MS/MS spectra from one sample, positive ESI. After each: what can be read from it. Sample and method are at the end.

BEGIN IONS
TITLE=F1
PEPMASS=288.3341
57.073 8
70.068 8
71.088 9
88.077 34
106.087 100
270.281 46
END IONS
Fragments with one fitting formula: 88.077 C4H10NO+. No confident formula. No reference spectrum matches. RT 1054 s.

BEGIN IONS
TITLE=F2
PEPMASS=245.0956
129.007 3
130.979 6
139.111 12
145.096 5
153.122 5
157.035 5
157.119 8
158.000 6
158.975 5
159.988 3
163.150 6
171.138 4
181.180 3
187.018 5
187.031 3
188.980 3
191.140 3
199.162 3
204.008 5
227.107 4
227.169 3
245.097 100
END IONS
Fragments with one fitting formula: 145.096 C6H13N2O2+. No confident formula. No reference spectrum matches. RT 1082 s.

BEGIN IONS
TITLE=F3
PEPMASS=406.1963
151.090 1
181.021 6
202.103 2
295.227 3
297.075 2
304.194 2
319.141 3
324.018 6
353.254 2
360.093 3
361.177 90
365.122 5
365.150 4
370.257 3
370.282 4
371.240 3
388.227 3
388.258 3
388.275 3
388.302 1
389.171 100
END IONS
Neutral losses: NH3 to 389.171, CH3NO to 361.177. No confident formula. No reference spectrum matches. RT 1062 s.

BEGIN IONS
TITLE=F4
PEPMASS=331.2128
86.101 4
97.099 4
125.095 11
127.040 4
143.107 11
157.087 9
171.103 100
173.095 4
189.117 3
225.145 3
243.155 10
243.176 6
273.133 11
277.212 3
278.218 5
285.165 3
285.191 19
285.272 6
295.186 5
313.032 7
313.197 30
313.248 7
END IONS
Formula candidates: C17H31O6+, score 0.26. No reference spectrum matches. RT 1085 s.

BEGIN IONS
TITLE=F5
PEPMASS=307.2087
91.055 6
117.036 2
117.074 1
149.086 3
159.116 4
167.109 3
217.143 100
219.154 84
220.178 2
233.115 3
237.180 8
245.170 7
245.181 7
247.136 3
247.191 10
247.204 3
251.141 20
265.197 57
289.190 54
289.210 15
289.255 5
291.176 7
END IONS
Neutral losses: C2H2O to 265.197. Fragments with one fitting formula: 91.055 C7H7+. No confident formula. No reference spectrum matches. RT 1084 s.

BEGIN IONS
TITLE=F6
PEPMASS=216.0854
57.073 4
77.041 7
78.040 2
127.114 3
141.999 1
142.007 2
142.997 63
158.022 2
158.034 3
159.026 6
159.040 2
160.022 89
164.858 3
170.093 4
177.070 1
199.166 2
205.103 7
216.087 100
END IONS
Neutral losses: C4H8 to 160.022. Fragments with one fitting formula: 142.997 C5H3O5+. Formula candidates: C13H14NS+, score 0.48. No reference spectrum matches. RT 1081 s.

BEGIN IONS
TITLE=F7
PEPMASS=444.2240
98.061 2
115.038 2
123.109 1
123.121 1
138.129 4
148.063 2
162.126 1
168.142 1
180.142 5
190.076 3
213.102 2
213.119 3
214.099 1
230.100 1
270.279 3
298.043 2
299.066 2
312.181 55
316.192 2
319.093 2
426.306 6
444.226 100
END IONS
Neutral losses: C5H8O4 to 312.181. Fragments with one fitting formula: 138.129 C9H16N+. No confident formula. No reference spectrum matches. RT 1081 s.

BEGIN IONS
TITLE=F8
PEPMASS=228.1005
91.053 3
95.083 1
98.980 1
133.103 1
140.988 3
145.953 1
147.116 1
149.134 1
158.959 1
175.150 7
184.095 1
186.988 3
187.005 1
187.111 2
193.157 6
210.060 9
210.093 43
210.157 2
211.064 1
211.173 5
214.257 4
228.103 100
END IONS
Formula candidates: C14H14NO2+, score 0.63. Top candidate: [M+H]+ of C14H13NO2. If C14H14NO2+: assigned ions: 210.093 C14H12NO+, 91.053 C7H7+. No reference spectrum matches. RT 1067 s.

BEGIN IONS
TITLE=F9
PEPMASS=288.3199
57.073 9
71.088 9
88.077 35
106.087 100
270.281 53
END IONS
Fragments with one fitting formula: 88.077 C4H10NO+. No confident formula. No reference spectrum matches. RT 1057 s.

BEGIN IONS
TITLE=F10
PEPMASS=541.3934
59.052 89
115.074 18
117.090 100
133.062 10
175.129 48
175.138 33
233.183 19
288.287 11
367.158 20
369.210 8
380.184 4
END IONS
Best ion formula, uncertain: C27H57O10+. This spectrum alone may not be enough to confirm it. Much of the strong signal is not assigned to this ion. RT 1066 s.

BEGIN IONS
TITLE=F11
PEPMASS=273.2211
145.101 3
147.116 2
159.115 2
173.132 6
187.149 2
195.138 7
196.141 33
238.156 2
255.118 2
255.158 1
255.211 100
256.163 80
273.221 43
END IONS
Ion formula C19H29O+; adduct and structure open. RT 1056 s.

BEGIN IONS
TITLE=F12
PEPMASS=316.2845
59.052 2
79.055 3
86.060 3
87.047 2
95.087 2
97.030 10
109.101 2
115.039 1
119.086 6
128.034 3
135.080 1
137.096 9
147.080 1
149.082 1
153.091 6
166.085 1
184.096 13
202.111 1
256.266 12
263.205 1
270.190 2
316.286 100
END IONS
Neutral losses: C2H4O2 to 256.266. Fragments with one fitting formula: 95.087 C7H11+, 86.060 C4H8NO+, 79.055 C6H7+. No confident formula. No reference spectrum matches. RT 1078 s.

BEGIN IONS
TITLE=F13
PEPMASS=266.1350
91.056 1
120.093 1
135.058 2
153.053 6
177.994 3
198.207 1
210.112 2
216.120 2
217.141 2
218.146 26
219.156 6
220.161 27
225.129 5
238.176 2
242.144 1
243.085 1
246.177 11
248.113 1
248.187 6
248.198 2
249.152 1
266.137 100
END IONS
Ion formula C12H21NNaO4+; adduct and structure open. Another ion of the same compound would help confirm this. RT 1060 s.

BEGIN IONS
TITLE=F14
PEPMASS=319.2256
109.102 2
123.119 3
147.118 4 C11H15+
149.092 2
151.115 3
159.120 2
173.133 2
193.126 4
195.101 2
199.152 4
203.179 2
217.119 2
217.156 2
245.154 3 C16H21O2+
245.225 5
255.211 29 C19H27+
263.169 10
273.180 4
273.222 67 C19H29O+
283.234 2
301.218 41 C20H29O2+
319.227 100 C20H31O3+ (precursor)
END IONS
Ion C20H31O3+, likely [M+H]+ of C20H30O3; structure open. Confidence 0.76. RT 1079 s.
Ranked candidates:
  0.12 Isosteviol, CC12CCC3C(CCC4C(C)(C(=O)O)CCCC34C)(CC1=O)C2 as [M+H]+
  0.09 Steviol, C=C1CC23CCC4C(C)(C(=O)O)CCCC4(C)C2CCC1(O)C3 as [M+H]+
  0.07 C=C1CCC2C(C)(C(=O)O)CCCC2(C)C1CCC(=CCO)CO as [M+H-H2O]+
  0.05 CC(C)C1=CC2(O)CCC3C(C)(C)CCCC34C(=O)OC24CC1 as [M+H]+
  0.67 other

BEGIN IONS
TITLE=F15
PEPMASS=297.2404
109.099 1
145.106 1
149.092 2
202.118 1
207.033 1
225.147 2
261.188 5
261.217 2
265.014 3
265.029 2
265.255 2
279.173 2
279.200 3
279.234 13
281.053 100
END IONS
Likely siloxane background ion. This scan alone may not settle the call. Confidence 0.92. RT 1083 s.

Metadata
Mass spectrometer: TripleTOF 5600
Preparation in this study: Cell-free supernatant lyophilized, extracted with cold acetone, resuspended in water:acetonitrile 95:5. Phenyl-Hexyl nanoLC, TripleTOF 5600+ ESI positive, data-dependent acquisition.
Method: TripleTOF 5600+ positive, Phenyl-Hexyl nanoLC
Run type: pooled QC
Dataset: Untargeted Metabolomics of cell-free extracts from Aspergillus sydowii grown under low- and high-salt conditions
